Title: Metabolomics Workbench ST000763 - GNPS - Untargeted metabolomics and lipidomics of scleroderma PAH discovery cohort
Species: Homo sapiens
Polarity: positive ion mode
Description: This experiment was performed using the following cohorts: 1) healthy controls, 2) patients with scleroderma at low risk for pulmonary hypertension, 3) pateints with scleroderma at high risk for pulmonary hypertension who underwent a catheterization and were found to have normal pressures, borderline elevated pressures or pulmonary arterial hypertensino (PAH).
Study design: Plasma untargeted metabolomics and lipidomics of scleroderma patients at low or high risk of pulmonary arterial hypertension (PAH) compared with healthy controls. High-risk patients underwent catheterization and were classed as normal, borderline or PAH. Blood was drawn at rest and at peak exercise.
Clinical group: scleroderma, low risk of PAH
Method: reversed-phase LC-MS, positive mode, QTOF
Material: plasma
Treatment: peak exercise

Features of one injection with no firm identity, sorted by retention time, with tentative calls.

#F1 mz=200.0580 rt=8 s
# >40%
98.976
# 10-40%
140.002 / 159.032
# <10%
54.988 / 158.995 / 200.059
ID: Likely calcium adduct ion: CaC7H14NO3+.

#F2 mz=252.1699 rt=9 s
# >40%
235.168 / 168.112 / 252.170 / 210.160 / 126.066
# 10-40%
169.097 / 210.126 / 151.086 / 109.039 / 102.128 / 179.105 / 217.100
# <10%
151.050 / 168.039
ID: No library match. No confident formula. Losses from the precursor: C2H2O to 210.160. Small ions: 126.066 C5H8N3O+, 109.039 C5H5N2O+, 102.128 C6H16N+.

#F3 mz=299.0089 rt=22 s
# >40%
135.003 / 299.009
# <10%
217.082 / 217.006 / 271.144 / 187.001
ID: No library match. No confident formula.

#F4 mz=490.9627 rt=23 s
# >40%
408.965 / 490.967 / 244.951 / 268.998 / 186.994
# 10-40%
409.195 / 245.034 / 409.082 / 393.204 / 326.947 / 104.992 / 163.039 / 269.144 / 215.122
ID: Likely inorganic or metal-containing ion. A better scan would help confirm this.

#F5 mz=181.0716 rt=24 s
# >40%
181.071 [C7H9N4O2+ precursor]
# 10-40%
124.051 [C5H6N3O+]
# <10%
120.965 / 138.068 / 67.030 / 163.070 / 83.062 / 122.059 [C5H6N4+•] / 98.978 / 139.041 / 163.076 / 123.077 / 69.047 / 55.035
ID: Likely formula C7H8N4O2 ([M+H]+, ion C7H9N4O2+). A better scan would help confirm this.
Structure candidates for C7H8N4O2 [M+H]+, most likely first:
- Theobromine, Cn1cnc2c1c(=O)[nH]c(=O)n2C: 0.31
- Cn1c2ncnc-2c(O)n(C)c1=O: 0.10
- not listed: 0.59

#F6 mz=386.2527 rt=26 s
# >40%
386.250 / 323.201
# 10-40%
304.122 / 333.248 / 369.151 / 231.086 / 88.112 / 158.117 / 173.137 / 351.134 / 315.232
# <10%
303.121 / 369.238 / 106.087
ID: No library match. No confident formula. Small ions: 88.112 C5H14N+.

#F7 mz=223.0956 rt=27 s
# >40%
181.086 [C10H13O3+]
# 10-40%
223.093 / 149.020 / 121.025 / 139.036
# <10%
163.075 [C10H11O2+] / 135.043 [C8H7O2+] / 153.056 / 195.106 / 135.083 / 102.966 / 177.052 / 145.099 / 79.054
ID: The ion is C12H15O4+. A better scan would help confirm this.
Structure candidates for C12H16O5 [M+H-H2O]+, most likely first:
- CMPF, CCCc1oc(CCC(=O)O)c(C(=O)O)c1C: 0.30
- not listed: 0.70

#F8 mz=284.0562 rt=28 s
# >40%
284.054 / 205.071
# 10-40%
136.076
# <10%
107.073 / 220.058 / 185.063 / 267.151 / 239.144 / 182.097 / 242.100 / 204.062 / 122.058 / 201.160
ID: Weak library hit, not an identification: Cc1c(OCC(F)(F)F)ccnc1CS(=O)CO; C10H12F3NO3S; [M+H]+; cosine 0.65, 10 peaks. Candidate ion formulas, none certain: C10H13F3NO3S+ (67% of fragment height). Top candidate: [M+H]+ of C10H12F3NO3S. Assuming C10H13F3NO3S+: main product ions: 220.058 C9H9F3NO2+, 185.063 C9H13O2S+, 182.097 C10H13FNO+, 136.076 C8H10NO+.

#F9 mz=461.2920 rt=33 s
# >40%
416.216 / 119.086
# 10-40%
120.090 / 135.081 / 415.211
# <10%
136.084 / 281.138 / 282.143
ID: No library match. No confident formula. Small ions: 135.081 C9H11O+, 119.086 C9H11+.

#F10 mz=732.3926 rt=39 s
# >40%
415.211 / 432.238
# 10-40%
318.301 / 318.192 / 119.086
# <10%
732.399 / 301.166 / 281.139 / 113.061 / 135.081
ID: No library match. Candidate ion formulas, none certain: C37H59NNaO12+ (96% of fragment height). Small ions: 119.086 C9H11+.

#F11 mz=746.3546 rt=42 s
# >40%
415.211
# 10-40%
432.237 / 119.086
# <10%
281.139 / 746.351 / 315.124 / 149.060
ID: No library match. Candidate ion formulas, none certain: C43H56NO6S2+ (100% of fragment height); C42H52NO11+ (100% of fragment height). Small ions: 119.086 C9H11+.

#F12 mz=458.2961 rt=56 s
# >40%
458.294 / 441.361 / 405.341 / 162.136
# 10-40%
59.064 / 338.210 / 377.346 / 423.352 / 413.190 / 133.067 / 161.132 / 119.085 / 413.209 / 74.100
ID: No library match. No confident formula. Small ions: 161.132 C12H17+, 119.085 C9H11+.

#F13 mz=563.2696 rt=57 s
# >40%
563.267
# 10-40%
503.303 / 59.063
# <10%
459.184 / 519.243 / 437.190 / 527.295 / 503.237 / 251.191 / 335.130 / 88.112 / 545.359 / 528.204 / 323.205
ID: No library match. No confident formula. Losses from the precursor: HCl to 527.295. Small ions: 88.112 C5H14N+.

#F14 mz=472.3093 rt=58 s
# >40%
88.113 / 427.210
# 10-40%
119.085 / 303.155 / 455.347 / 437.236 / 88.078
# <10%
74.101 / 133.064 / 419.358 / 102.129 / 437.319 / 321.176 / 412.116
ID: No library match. No confident formula. Small ions: 119.085 C9H11+, 102.129 C6H16N+, 88.113 C5H14N+.

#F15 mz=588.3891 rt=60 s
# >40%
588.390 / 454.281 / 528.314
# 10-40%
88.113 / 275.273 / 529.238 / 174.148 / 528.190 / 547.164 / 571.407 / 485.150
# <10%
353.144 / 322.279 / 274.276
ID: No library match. No confident formula.

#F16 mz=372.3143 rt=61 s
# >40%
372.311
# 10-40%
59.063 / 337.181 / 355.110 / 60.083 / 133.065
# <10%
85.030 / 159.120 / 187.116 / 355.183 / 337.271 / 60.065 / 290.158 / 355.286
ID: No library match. No confident formula.

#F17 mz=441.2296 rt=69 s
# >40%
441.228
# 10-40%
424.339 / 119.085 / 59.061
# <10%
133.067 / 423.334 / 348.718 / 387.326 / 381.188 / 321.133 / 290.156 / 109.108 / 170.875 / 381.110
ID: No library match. No confident formula. Small ions: 119.085 C9H11+, 59.061 C2H7N2+.

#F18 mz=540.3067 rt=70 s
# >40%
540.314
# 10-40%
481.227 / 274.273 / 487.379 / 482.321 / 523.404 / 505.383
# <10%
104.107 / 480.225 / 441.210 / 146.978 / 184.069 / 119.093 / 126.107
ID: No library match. No confident formula. Small ions: 104.107 C5H14NO+.

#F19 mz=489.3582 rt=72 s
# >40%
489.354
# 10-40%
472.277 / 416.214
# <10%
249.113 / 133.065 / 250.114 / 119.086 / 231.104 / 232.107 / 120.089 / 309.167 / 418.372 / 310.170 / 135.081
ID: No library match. No confident formula. Small ions: 135.081 C9H11O+, 119.086 C9H11+.

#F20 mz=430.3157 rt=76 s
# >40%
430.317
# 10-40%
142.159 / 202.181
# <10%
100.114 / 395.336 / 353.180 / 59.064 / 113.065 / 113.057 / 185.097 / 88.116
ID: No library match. Candidate ion formulas, none certain: C23H44NO6+ (55% of fragment height). Small ions: 142.159 C9H20N+.

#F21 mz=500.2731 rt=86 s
# >40%
500.275 [C23H44NNaO7P+ precursor] / 457.233 [C21H39NaO7P+]
# 10-40%
439.225 [C21H37NaO6P+]
# <10%
337.277 / 440.110 / 195.007 / 415.214
ID: A weak lead: LPE 18:2, C23H44NO7P, [M+Na]+.

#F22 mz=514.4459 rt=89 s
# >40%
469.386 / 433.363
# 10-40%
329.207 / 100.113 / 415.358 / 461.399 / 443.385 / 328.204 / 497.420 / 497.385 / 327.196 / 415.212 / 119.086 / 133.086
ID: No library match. No confident formula. Losses from the precursor: NH3 to 497.420. Small ions: 133.086 C6H13O3+, 119.086 C9H11+, 100.113 C6H14N+.

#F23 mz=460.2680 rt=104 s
# >40%
460.269 [C26H38NO6+ precursor] / 415.212 [C24H31O6+] / 119.085 [C9H11+]
# 10-40%
135.080 [C9H11O+]
# <10%
281.142 / 107.086 [C8H11+] / 397.200 [C24H29O5+] / 425.332 / 400.259 / 295.120
ID: Tentative composition C26H38NO6+.

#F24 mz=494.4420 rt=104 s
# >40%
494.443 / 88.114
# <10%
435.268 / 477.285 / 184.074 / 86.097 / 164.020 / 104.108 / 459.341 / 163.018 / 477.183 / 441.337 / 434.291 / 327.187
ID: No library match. No confident formula. Small ions: 104.108 C5H14NO+, 86.097 C5H12N+.

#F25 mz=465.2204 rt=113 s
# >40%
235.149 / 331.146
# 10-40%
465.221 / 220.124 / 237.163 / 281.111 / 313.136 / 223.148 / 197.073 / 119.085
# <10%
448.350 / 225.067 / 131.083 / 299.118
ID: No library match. Candidate ion formulas, none certain: C28H34O4P+ (80% of fragment height). Small ions: 119.085 C9H11+.

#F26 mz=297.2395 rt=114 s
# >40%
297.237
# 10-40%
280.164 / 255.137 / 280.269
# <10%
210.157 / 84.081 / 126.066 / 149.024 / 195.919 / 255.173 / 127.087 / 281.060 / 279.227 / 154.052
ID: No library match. No confident formula. Small ions: 126.066 C5H8N3O+, 84.081 C5H10N+. Often a marker: 84.081 (lysine or pipecolate immonium); isomers are possible.

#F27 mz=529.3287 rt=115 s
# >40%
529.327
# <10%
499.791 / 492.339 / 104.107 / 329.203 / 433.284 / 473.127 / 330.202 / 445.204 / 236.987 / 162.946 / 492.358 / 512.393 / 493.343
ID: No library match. No confident formula. Small ions: 104.107 C5H14NO+. Often a marker: 104.107 (choline); isomers are possible.

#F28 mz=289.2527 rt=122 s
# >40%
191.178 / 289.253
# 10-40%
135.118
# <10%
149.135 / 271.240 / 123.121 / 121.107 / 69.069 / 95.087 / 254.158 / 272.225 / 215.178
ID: The ion is C20H33O+. A better scan would help confirm this.

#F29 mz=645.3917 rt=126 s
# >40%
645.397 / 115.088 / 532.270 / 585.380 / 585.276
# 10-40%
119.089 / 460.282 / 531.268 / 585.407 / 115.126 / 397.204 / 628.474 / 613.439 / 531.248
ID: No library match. No confident formula.
